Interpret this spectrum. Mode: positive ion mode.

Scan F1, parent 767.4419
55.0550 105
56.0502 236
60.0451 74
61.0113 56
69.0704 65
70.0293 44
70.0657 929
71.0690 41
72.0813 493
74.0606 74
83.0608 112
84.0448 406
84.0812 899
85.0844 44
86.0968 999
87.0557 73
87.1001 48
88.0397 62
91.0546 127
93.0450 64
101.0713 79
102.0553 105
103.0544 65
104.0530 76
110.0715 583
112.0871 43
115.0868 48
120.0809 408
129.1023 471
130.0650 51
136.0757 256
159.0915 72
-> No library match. No confident formula. Low-mass fragments fit 159.0915 C10H11N2+, 130.0650 C9H8N+, 120.0809 C8H10N+, 110.0715 C5H8N3+, 103.0544 C8H7+, 102.0553 C4H8NO2+, 101.0713 C4H9N2O+, 93.0450 C5H5N2+, 91.0546 C7H7+, 88.0397 C3H6NO2+, 87.0557 C3H7N2O+, 86.0968 C5H12N+, 84.0812 C5H10N+, 84.0448 C4H6NO+, 83.0608 C4H7N2+, 74.0606 C3H8NO+, 72.0813 C4H10N+, 70.0657 C4H8N+, 69.0704 C5H9+, 60.0451 C2H6NO+, 56.0502 C3H6N+, 55.0550 C4H7+. Possible markers: 120.0809 (phenylalanine immonium), 110.0715 (histidine immonium), 86.0968 (leucine or isoleucine immonium). RT = 157 s

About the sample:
Organism or sample type: Golden Syrian hamster
Instrument: Q Exactive Plus
Study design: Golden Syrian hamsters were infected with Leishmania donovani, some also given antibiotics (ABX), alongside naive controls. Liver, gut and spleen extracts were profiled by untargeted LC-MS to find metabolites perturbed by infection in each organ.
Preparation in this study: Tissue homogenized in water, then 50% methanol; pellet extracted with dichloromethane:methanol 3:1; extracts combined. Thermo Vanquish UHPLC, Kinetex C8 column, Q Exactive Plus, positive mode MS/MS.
Run details: health: infected with Leishmania donovani; treatment: antibiotics; material: gut; method: C8 column, positive mode, Q Exactive Plus
Study: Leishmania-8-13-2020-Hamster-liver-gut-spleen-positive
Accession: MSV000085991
